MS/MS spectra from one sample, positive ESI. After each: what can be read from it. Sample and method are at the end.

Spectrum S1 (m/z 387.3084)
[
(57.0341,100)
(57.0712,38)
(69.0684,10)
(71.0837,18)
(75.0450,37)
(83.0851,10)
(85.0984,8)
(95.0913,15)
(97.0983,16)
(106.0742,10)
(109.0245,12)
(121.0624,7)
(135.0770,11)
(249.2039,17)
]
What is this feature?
C22H43O5+; most likely C22H42O5 as [M+H]+. No structure assigned. Elutes at 2.7 min.
Assigned peaks: m/z 249.2039 C13H29O4+; m/z 83.0851 C6H11+; m/z 75.0450 C3H7O2+; m/z 71.0837 C5H11+; m/z 69.0684 C5H9+; m/z 57.0712 C4H9+; m/z 57.0341 C3H5O+

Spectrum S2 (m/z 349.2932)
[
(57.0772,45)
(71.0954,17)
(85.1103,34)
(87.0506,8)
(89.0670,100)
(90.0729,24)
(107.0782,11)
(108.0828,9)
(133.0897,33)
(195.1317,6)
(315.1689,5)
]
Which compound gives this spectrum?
Ion formula C19H41O5+; adduct and structure open. This scan alone may not settle the call. Some main peaks are unassigned, so the spectrum may be mixed. Elutes at 2.5 min.

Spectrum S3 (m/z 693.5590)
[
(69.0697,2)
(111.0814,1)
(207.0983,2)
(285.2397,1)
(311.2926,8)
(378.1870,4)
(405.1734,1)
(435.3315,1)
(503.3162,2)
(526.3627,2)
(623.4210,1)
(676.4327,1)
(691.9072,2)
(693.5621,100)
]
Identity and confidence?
Low-mass fragments fit 111.0814 C7H11O+, 69.0697 C5H9+. Elutes at 2.9 min.

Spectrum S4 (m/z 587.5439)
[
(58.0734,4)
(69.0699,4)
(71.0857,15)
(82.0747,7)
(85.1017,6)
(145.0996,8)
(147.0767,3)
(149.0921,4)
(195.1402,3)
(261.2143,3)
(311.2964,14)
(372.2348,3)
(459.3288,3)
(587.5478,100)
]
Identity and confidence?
[M+Na]+ of C36H72N2O2; a weak lead is N-[2-(hexadecanoylamino)ethyl]octadecanamide, CCCCCCCCCCCCCCCCCC(=O)NCCNC(=O)CCCCCCCCCCCCCCC or something close to it. Another ion of the same compound would help confirm this. Elutes at 2.8 min.
Assigned peaks: m/z 587.5478 precursor; m/z 311.2964 C20H39O2+; m/z 149.0921 C8H14NaO+; m/z 147.0767 C8H12NaO+; m/z 85.1017 C6H13+; m/z 71.0857 C5H11+; m/z 69.0699 C5H9+

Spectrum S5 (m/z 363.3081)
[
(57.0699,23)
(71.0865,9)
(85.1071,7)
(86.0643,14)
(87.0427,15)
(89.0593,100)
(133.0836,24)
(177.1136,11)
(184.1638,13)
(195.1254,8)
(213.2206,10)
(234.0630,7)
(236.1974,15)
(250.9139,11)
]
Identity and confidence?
[M+H]+ of C20H42O5; a weak lead is 3,6,9,12-Tetraoxatetracosan-1-ol, CCCCCCCCCCCCOCCOCCOCCOCCO or something close to it. Elutes at 2.7 min.
Candidates for C20H42O5 [M+H]+, with the chance of each: 3,6,9,12-Tetraoxatetracosan-1-ol, CCCCCCCCCCCCOCCOCCOCCOCCO, p=0.38; not listed, p=0.62
Assigned peaks: m/z 213.2206 C14H29O+; m/z 87.0427 C4H7O2+; m/z 71.0865 C5H11+; m/z 57.0699 C4H9+

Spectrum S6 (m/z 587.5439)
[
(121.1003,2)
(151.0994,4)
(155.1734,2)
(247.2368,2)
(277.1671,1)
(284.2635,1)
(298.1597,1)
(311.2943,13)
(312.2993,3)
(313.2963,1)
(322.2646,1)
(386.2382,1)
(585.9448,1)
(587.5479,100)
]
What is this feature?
Formula candidates: C38H71N2O2+ (score 0.19, explains 73%). Elutes at 2.9 min.

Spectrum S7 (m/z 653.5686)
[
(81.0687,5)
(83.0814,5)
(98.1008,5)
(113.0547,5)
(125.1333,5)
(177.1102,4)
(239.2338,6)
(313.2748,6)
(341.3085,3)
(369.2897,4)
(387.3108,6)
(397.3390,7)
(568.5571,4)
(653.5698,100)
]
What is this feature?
Ion formula probably C40H77O6+. This scan alone may not settle the call. Elutes at 2.8 min.

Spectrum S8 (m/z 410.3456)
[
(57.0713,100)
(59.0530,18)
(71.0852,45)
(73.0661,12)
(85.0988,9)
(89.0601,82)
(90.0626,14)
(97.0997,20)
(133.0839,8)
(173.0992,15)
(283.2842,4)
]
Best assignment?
[M+NH4]+ of C21H44O6; a weak lead is 2-[2-[2-[2-(2-undecoxyethoxy)ethoxy]ethoxy]ethoxy]ethanol, CCCCCCCCCCCOCCOCCOCCOCCOCCO or something close to it. Class: Organooxygen compounds. Elutes at 2.5 min.
Candidates for C21H44O6 [M+NH4]+, with the chance of each: 2-[2-[2-[2-(2-undecoxyethoxy)ethoxy]ethoxy]ethoxy]ethanol, CCCCCCCCCCCOCCOCCOCCOCCOCCO, p=0.60; not listed, p=0.40
Assigned peaks: m/z 97.0997 C7H13+; m/z 73.0661 C4H9O+; m/z 71.0852 C5H11+; m/z 57.0713 C4H9+

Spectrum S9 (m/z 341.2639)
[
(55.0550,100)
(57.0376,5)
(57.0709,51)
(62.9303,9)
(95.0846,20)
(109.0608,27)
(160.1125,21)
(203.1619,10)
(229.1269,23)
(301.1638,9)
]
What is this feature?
C18H38NaO4+; most likely C18H38O4 as [M+Na]+. No structure assigned. Another ion of the same compound would help confirm this. Elutes at 2.7 min.
Assigned peaks: m/z 203.1619 C11H23O3+; m/z 109.0608 C5H10NaO+; m/z 95.0846 C7H11+; m/z 57.0709 C4H9+; m/z 55.0550 C4H7+

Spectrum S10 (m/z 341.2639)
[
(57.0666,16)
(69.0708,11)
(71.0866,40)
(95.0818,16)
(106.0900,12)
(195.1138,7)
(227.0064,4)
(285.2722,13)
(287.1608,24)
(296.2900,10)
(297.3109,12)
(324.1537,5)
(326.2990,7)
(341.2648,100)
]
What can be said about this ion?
Ion formula probably C18H38NaO4+. Another ion of the same compound would help confirm this. Elutes at 2.7 min.

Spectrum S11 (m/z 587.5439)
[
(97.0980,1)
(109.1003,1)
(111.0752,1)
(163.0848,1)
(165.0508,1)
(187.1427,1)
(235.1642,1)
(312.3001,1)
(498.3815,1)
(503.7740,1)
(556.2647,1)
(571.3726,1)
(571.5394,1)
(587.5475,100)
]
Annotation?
Ion formula C36H72N2NaO2+; adduct and structure open. Another ion of the same compound would help confirm this. Elutes at 2.8 min.

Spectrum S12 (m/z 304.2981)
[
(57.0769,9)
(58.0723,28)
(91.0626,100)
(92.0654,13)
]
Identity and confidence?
Ion formula C21H38N+; adduct and structure open. This scan alone may not settle the call. Some main peaks are unassigned, so the spectrum may be mixed. Elutes at 2.6 min.

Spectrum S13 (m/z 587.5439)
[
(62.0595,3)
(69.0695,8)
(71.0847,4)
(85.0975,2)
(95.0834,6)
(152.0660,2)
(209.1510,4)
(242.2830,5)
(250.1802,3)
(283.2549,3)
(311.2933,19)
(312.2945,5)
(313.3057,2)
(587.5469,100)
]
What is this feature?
Ion formula probably C36H72N2NaO2+. Another ion of the same compound would help confirm this. Elutes at 2.9 min.
Assigned peaks: m/z 587.5469 precursor; m/z 311.2933 C20H39O2+; m/z 242.2830 C16H36N+; m/z 71.0847 C5H11+; m/z 69.0695 C5H9+; m/z 62.0595 C2H8NO+

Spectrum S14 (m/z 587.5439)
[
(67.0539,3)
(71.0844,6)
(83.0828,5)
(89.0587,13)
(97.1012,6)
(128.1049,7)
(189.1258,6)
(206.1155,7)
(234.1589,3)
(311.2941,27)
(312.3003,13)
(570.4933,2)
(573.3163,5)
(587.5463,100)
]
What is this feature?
[M+Na]+ of C36H72N2O2; a weak lead is N-[2-(hexadecanoylamino)ethyl]octadecanamide, CCCCCCCCCCCCCCCCCC(=O)NCCNC(=O)CCCCCCCCCCCCCCC or something close to it. Another ion of the same compound would help confirm this. Elutes at 2.9 min.
Assigned peaks: m/z 587.5463 precursor; m/z 311.2941 C20H39O2+; m/z 128.1049 C7H14NO+; m/z 97.1012 C7H13+; m/z 71.0844 C5H11+; m/z 67.0539 C5H7+

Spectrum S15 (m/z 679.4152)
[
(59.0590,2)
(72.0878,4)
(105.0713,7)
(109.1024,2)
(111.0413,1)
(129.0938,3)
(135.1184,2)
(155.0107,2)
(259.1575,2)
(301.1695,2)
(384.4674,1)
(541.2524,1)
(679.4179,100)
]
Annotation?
Ion formula C39H60NaO8+; adduct and structure open. Another ion of the same compound would help confirm this. Elutes at 2.8 min.

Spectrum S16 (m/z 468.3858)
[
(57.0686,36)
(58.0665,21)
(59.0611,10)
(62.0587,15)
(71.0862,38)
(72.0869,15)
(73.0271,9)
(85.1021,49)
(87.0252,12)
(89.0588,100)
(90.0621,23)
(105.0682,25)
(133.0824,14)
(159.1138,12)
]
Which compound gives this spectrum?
Ion formula probably C24H54NO7+. Elutes at 2.6 min.
Assigned peaks: m/z 105.0682 C8H9+; m/z 85.1021 C6H13+; m/z 73.0271 C3H5O2+; m/z 71.0862 C5H11+; m/z 57.0686 C4H9+

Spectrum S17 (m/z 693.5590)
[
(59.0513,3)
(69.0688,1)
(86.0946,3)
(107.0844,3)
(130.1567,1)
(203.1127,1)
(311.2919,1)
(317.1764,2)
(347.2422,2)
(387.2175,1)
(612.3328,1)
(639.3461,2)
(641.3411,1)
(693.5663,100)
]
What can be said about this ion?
Low-mass fragments fit 86.0946 C5H12N+, 69.0688 C5H9+. Often a marker: 86.0946 (leucine or isoleucine immonium); isomers are possible. Elutes at 2.7 min.

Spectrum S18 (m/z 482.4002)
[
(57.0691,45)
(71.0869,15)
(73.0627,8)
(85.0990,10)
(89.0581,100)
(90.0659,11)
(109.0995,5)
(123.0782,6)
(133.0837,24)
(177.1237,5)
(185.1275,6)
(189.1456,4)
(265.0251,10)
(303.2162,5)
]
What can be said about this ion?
C25H56NO7+; most likely C25H52O7 as [M+NH4]+. No structure assigned. Class: Organooxygen compounds. This scan alone may not settle the call. Elutes at 2.7 min.
Candidates for C25H52O7 [M+NH4]+, with the chance of each: CCCCCCCCCCCCCOCCOCCOCCOCCOCCOCCO, p=0.27; CC(C)CCCCCCCCCCOCCOCCOCCOCCOCCOCCO, p=0.12; not listed, p=0.61
Assigned peaks: m/z 109.0995 C8H13+; m/z 71.0869 C5H11+; m/z 57.0691 C4H9+

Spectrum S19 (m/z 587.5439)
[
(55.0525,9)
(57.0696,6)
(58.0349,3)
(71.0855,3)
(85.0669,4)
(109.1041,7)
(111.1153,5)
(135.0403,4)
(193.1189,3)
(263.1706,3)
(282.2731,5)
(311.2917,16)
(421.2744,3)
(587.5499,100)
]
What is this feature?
[M+Na]+ of C36H72N2O2; a weak lead is N-[2-(hexadecanoylamino)ethyl]octadecanamide, CCCCCCCCCCCCCCCCCC(=O)NCCNC(=O)CCCCCCCCCCCCCCC or something close to it. Another ion of the same compound would help confirm this. Elutes at 2.8 min.
Assigned peaks: m/z 587.5499 precursor; m/z 311.2917 C20H39O2+; m/z 263.1706 C13H24N2NaO2+; m/z 193.1189 C10H18NaO2+; m/z 135.0403 C6H8NaO2+; m/z 111.1153 C8H15+; m/z 71.0855 C5H11+; m/z 57.0696 C4H9+; m/z 55.0525 C4H7+

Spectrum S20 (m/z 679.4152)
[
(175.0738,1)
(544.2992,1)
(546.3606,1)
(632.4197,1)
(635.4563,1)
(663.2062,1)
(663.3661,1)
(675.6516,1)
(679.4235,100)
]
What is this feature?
Tentatively CC(C)(C)c1cc(CCC(=O)OCC(CO)(CO)COC(=O)CCc2cc(C(C)(C)C)c(O)c(C(C)(C)C)c2)cc(C(C)(C)C)c1O (C39H60O8, [M+Na]+). Another ion of the same compound would help confirm this. Elutes at 2.8 min.

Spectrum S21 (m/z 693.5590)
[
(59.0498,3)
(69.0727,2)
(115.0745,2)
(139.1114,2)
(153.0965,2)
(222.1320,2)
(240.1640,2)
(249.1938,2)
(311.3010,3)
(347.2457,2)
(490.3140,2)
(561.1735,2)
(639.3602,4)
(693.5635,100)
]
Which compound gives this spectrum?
Low-mass fragments fit 59.0498 C3H7O+. Elutes at 2.8 min.

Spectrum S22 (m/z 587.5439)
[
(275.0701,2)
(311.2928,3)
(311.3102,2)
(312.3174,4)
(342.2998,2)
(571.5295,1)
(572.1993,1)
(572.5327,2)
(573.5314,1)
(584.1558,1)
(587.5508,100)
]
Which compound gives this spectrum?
Ion formula C36H72N2NaO2+; adduct and structure open. Another ion of the same compound would help confirm this. Elutes at 2.9 min.

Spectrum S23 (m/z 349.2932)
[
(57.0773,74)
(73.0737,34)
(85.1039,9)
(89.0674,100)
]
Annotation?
Ion formula C19H41O5+; adduct and structure open. This scan alone may not settle the call. Some main peaks are unassigned, so the spectrum may be mixed. Elutes at 2.5 min.

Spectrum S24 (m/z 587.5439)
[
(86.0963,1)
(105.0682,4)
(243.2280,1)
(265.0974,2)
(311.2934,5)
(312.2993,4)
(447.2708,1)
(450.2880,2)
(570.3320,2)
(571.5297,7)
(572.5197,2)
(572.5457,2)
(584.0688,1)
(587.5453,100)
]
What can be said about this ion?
Ion formula probably C36H72N2NaO2+. Another ion of the same compound would help confirm this. Elutes at 2.9 min.
Assigned peaks: m/z 587.5453 precursor; m/z 311.2934 C20H39O2+; m/z 86.0963 C5H12N+

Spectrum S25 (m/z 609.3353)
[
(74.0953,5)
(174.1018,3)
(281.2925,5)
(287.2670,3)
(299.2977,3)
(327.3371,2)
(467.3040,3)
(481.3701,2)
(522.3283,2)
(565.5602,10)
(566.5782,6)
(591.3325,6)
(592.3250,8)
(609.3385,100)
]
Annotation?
Low-mass fragments fit 74.0953 C4H12N+. Elutes at 2.8 min.

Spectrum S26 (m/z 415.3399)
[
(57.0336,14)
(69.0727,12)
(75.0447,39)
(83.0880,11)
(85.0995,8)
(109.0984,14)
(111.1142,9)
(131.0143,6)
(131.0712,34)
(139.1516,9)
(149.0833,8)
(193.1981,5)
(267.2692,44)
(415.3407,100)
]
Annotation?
C24H47O5+; most likely C24H46O5 as [M+H]+. No structure assigned. Class: Glycerolipids. This scan alone may not settle the call. Elutes at 2.9 min.
Assigned peaks: m/z 267.2692 C18H35O+; m/z 131.0712 C6H11O3+; m/z 85.0995 C6H13+; m/z 75.0447 C3H7O2+; m/z 57.0336 C3H5O+

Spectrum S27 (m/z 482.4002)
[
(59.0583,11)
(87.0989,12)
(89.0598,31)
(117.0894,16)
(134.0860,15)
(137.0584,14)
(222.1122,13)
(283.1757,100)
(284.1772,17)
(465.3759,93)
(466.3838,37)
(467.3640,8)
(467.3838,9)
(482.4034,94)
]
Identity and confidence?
C25H56NO7+; most likely C25H52O7 as [M+NH4]+. No structure assigned. This scan alone may not settle the call. Elutes at 2.7 min.
Candidates for C25H52O7 [M+NH4]+, with the chance of each: CCCCCCCCCCCCCOCCOCCOCCOCCOCCOCCO, p=0.09; CCCCCCCCCCCC(C)OCCOCCOCCOCCOCCOCCO (in silico), p=0.05; not listed, p=0.86
Assigned peaks: m/z 482.4034 precursor; m/z 465.3759 C25H53O7+; m/z 283.1757 C12H27O7+; m/z 137.0584 C8H9O2+; m/z 117.0894 C6H13O2+

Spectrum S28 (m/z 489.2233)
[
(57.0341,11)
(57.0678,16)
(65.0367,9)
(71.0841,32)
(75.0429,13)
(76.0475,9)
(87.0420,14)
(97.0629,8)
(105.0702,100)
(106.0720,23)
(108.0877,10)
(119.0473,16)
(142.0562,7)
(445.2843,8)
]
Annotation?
Low-mass fragments fit 105.0702 C8H9+, 75.0429 C3H7O2+, 71.0841 C5H11+, 57.0341 C3H5O+. Elutes at 2.7 min.

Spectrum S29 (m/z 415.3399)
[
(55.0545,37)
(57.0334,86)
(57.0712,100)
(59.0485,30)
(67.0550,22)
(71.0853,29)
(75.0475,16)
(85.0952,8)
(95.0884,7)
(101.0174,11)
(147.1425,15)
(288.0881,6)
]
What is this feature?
C24H47O5+; most likely C24H46O5 as [M+H]+. No structure assigned. Class: Glycerolipids. Elutes at 2.9 min.
Assigned peaks: m/z 71.0853 C5H11+; m/z 67.0550 C5H7+; m/z 59.0485 C3H7O+; m/z 57.0712 C4H9+; m/z 57.0334 C3H5O+; m/z 55.0545 C4H7+

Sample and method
Source: Antarctic bacteria
Instrument: Agilent QTOF
Treatment: sodium nitroprusside (SNP)
Data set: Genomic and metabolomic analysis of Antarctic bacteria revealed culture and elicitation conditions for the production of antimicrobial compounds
